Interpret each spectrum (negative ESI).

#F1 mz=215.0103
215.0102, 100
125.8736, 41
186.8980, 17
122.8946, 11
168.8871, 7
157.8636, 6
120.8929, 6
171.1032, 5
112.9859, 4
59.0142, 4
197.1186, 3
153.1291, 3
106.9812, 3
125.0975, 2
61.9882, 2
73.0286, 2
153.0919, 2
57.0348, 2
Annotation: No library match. No confident formula. Low-mass fragments fit 59.0142 C2H3O2-. The spectrum may be mixed. Retention 0.9 min. CE 28.

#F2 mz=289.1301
289.1297, 100 <C13H21O7- precursor>
112.9864, 87
87.0087, 73 <C3H3O3->
57.0349, 67 <C3H5O->
97.0661, 58 <C6H9O- (loss of C7H12O6)>
68.9952, 36
59.0140, 35 <C2H3O2->
71.0135, 30 <C3H3O2->
103.9199, 30
Annotation: Ion formula probably C13H21O7-. Another ion of the same compound would help confirm this. Retention 0.9 min. CE 28.

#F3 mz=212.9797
168.9897, 100 <C3F7- (loss of CO2)>
118.8955, 37
112.9861, 17 <C2F3O2- (loss of C2F4)>
168.8922, 6
169.1234, 5
68.9949, 5 <CF3- (loss of C3F4O2)>
169.0871, 4
123.8779, 3
Annotation: [M-H]- of C4HF7O2, probably PFBA, O=C(O)C(F)(F)C(F)(F)C(F)(F)F. Class: Alkyl halides. Retention 0.9 min. CE 28.
Ranked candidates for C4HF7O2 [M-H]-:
PFBA, O=C(O)C(F)(F)C(F)(F)C(F)(F)F, p=0.81
2,3,3,3-tetrafluoro-2-(trifluoromethyl)propanoic acid, O=C(O)C(F)(C(F)(F)F)C(F)(F)F, p=0.08
not listed, p=0.11

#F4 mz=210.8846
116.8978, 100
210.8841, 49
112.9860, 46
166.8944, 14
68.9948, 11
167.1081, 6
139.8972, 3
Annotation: Likely inorganic or metal-containing ion. Retention 0.9 min. CE 28.

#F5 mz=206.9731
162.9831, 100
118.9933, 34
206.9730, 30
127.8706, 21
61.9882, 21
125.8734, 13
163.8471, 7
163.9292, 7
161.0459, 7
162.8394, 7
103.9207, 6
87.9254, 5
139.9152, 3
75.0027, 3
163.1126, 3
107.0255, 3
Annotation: Likely inorganic or metal-containing ion. Retention 0.9 min. CE 28.

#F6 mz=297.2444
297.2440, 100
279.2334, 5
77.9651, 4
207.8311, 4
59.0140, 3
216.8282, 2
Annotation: Composition C18H33O3-; not identified further. A better scan would help confirm this. Retention 0.9 min. CE 28.

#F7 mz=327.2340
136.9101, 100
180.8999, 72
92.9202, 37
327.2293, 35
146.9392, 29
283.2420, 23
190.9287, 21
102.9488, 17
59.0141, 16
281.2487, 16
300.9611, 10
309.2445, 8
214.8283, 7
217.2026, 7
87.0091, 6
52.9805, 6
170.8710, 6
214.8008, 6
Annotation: Ion formula probably C22H31O2-. Much of the strong signal is not assigned to this ion. The spectrum may be mixed. Retention 1.0 min. CE 28.

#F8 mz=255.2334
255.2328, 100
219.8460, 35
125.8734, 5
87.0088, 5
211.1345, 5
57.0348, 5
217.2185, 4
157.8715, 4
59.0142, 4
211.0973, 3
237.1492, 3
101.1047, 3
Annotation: C16H31O2-; most likely C16H32O2 as [M-H]-. No structure assigned. The spectrum may be mixed. Retention 1.0 min. CE 28.

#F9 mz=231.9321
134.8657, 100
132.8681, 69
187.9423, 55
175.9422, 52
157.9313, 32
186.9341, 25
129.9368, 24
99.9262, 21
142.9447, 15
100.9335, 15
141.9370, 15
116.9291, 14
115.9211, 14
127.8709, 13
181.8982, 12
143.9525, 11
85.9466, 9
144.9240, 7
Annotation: Likely inorganic or metal-containing ion. Retention 1.0 min. CE 28.

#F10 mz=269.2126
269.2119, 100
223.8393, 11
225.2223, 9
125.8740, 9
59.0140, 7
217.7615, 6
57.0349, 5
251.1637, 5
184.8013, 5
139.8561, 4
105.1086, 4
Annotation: Ion formula probably C16H29O3-. The spectrum may be mixed. Retention 1.0 min. CE 28.

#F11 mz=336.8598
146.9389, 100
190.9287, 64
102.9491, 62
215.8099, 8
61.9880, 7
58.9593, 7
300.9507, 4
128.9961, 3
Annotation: Likely inorganic or metal-containing ion. Retention 1.0 min. CE 28.

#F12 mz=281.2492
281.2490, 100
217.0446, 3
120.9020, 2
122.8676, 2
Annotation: Composition C18H33O2-; not identified further. Retention 1.0 min. CE 28.

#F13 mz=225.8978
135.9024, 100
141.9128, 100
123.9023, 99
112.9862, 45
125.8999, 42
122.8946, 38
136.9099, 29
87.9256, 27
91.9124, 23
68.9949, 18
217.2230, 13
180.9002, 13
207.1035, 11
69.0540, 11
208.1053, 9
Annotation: Likely inorganic or metal-containing ion. Retention 1.0 min. CE 28.

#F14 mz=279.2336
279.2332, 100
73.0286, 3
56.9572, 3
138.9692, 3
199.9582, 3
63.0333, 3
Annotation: Composition C18H31O2-; not identified further. A better scan would help confirm this. Retention 1.0 min. CE 28.

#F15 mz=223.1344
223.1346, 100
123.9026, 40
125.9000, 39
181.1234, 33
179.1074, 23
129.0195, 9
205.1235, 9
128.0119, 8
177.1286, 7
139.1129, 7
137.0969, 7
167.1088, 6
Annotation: Composition C13H19O3-; not identified further. Retention 1.0 min. CE 28.

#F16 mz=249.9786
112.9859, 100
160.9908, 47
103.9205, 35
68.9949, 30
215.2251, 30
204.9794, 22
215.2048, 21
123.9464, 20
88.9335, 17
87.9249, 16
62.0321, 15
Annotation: Likely inorganic or metal-containing ion. Retention 1.0 min. CE 28.

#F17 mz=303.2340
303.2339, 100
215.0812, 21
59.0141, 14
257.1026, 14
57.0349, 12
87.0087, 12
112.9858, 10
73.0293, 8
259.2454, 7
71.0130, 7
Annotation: Ion formula probably C20H31O2-. A better scan would help confirm this. The spectrum may be mixed. Retention 1.0 min. CE 28.

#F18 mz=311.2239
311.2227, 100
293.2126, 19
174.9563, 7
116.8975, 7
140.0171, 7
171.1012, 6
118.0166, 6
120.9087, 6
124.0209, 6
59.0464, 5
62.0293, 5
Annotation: Ion formula probably C18H31O4-. Retention 1.0 min. CE 28.

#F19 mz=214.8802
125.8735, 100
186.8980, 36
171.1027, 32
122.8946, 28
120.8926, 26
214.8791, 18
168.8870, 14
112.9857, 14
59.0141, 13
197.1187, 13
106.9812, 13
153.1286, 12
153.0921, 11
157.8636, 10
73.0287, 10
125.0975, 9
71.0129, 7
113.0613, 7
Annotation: Likely inorganic or metal-containing ion. A better scan would help confirm this. The spectrum may be mixed. Retention 1.0 min. CE 28.

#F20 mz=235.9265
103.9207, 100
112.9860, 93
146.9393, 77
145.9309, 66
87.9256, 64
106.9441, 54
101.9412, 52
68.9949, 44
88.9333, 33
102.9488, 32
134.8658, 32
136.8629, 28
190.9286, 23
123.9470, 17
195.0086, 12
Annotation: Likely inorganic or metal-containing ion. Retention 1.0 min. CE 28.

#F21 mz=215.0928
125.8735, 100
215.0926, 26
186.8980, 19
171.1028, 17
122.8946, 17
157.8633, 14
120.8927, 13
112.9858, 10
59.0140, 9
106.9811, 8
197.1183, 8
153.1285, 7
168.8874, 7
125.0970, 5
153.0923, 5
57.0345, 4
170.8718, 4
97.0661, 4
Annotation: Composition C10H15O5-; not identified further. A better scan would help confirm this. The spectrum may be mixed. Retention 1.0 min. CE 28.

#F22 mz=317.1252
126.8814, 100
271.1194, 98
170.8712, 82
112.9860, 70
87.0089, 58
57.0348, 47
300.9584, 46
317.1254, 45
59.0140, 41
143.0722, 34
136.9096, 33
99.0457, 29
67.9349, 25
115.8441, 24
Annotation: Ion formula probably C14H21O8-. A better scan would help confirm this. The spectrum may be mixed. Retention 1.0 min. CE 28.

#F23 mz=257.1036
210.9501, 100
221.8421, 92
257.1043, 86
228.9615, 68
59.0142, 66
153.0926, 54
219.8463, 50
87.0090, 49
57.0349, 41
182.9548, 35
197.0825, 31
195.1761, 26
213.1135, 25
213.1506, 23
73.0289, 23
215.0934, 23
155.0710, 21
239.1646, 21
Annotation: Composition C12H17O6-; not identified further. A better scan would help confirm this. The spectrum may be mixed. Retention 1.0 min. CE 28.

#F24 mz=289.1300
289.1283, 100 <C13H21O7- precursor>
112.9860, 77
87.0086, 52 <C3H3O3->
59.0141, 47 <C2H3O2->
97.0661, 39 <C6H9O- (loss of C7H12O6)>
57.0348, 36 <C3H5O->
185.0825, 30 <C9H13O4- (loss of C4H8O3)>
269.9531, 23
158.1028, 21
Annotation: Ion formula probably C13H21O7-. A better scan would help confirm this. Retention 1.1 min. CE 28.

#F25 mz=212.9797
168.9897, 100 <C3F7- (loss of CO2)>
118.8954, 27
112.9859, 14 <C2F3O2- (loss of C2F4)>
169.0872, 7
169.1241, 4
168.8923, 4
Annotation: [M-H]- of C4HF7O2, probably PFBA, O=C(O)C(F)(F)C(F)(F)C(F)(F)F. Class: Alkyl halides. Retention 1.1 min. CE 28.
Ranked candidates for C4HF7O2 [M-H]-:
PFBA, O=C(O)C(F)(F)C(F)(F)C(F)(F)F, p=0.81
2,3,3,3-tetrafluoro-2-(trifluoromethyl)propanoic acid, O=C(O)C(F)(C(F)(F)F)C(F)(F)F, p=0.08
not listed, p=0.11

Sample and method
Organism or sample type: Mus musculus
Mass spectrometer: Thermo Q Exactive HF hybrid Orbitrap
Study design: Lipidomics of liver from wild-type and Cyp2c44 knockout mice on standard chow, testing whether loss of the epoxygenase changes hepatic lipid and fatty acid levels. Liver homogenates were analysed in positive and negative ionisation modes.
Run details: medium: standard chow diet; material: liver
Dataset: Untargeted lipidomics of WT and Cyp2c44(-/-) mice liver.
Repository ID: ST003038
